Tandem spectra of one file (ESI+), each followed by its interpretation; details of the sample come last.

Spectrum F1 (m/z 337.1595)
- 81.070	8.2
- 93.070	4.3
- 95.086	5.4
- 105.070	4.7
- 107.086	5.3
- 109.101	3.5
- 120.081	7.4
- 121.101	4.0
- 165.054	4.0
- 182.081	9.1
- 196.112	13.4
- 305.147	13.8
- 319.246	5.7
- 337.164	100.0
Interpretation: Low-mass fragments fit 121.101 C9H13+, 120.081 C8H10N+, 109.101 C8H13+, 107.086 C8H11+, 105.070 C8H9+, 95.086 C7H11+, 93.070 C7H9+, 81.070 C6H9+. Possible markers: 120.081 (phenylalanine immonium). No formula scored well. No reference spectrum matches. RT = 9.6 min

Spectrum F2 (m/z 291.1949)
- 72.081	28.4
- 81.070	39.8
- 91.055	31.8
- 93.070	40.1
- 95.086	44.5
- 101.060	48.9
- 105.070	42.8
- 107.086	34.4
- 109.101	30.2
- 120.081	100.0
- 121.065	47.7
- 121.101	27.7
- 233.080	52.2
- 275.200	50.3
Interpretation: Low-mass fragments fit 121.101 C9H13+, 121.065 C8H9O+, 109.101 C8H13+, 107.086 C8H11+, 105.070 C8H9+, 101.060 C5H9O2+, 95.086 C7H11+, 93.070 C7H9+, 91.055 C7H7+, 81.070 C6H9+, 72.081 C4H10N+. Possible markers: 91.055 (benzyl or tropylium). No formula scored well. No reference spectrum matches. RT = 9.6 min

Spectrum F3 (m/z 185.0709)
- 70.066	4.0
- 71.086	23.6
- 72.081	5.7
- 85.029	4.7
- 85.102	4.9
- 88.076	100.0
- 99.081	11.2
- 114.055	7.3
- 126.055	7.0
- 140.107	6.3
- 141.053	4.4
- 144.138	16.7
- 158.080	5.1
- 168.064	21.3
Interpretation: Low-mass fragments fit 88.076 C4H10NO+, 72.081 C4H10N+. No formula scored well. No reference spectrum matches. RT = 9.6 min

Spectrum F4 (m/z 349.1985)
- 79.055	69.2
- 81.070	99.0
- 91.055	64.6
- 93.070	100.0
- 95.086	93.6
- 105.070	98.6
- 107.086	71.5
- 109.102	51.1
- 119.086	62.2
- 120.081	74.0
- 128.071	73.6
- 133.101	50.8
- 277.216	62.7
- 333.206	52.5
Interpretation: Low-mass fragments fit 133.101 C10H13+, 128.071 C6H10NO2+, 120.081 C8H10N+, 119.086 C9H11+, 109.102 C8H13+, 107.086 C8H11+, 105.070 C8H9+, 95.086 C7H11+, 93.070 C7H9+, 91.055 C7H7+, 81.070 C6H9+, 79.055 C6H7+. Possible markers: 120.081 (phenylalanine immonium), 91.055 (benzyl or tropylium). No formula scored well. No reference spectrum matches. RT = 9.6 min

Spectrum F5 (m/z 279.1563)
- 79.055	5.1 C6H7+
- 105.070	100.0 C8H9+
- 119.086	7.7 C9H11+
- 219.057	51.3
- 221.115	11.9 C11H18NaO3+
- 279.156	61.2 C14H24NaO4+ precursor
Interpretation: C14H24NaO4+; most likely C14H24O4 as [M+Na]+. No structure assigned. This scan alone may not settle the call. Confidence 0.75. RT = 9.5 min

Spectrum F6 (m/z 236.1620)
- 81.070	26.0 C6H9+
- 95.086	36.4 C7H11+
- 107.086	16.2 C8H11+
- 109.102	26.9 C8H13+
- 112.076	23.0 C6H10NO+
- 120.081	100.0 C8H10N+
- 123.117	18.3 C9H15+
- 151.148	57.7 C11H19+
- 178.086	21.1
- 192.102	27.9
- 197.154	34.1 C12H21O2+
- 197.173	18.6
- 202.167	16.1
- 220.178	17.1
Interpretation: C12H23NNaO2+; most likely C12H23NO2 as [M+Na]+. No structure assigned. Another ion of the same compound would help confirm this. Confidence 0.85. RT = 9.6 min

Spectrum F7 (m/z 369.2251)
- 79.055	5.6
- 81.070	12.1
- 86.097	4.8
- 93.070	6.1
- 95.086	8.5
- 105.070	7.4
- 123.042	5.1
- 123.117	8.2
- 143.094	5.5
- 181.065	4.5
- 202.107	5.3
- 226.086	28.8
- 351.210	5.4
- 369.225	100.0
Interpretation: Low-mass fragments fit 123.117 C9H15+, 105.070 C8H9+, 95.086 C7H11+, 93.070 C7H9+, 86.097 C5H12N+, 81.070 C6H9+, 79.055 C6H7+. Possible markers: 86.097 (leucine or isoleucine immonium). No formula scored well. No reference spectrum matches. RT = 9.6 min

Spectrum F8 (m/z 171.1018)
- 79.055	57.4 C6H7+
- 81.070	57.0 C6H9+
- 83.050	44.1 C5H7O+
- 83.086	58.7 C6H11+
- 93.070	79.9 C7H9+
- 107.086	86.4 C8H11+
- 111.044	58.3 C6H7O2+
- 111.081	86.6 C7H11O+
- 125.096	100.0 C8H13O+
- 128.062	64.7
- 129.070	41.4
- 143.086	85.6
- 148.083	66.3
- 156.093	53.2
Interpretation: C9H15O3+; most likely C9H14O3 as [M+H]+. No structure assigned. Confidence 0.73. RT = 9.7 min

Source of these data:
Source given for the study: Streptomyces
MS platform: Q Exactive
Extract: methanol
Data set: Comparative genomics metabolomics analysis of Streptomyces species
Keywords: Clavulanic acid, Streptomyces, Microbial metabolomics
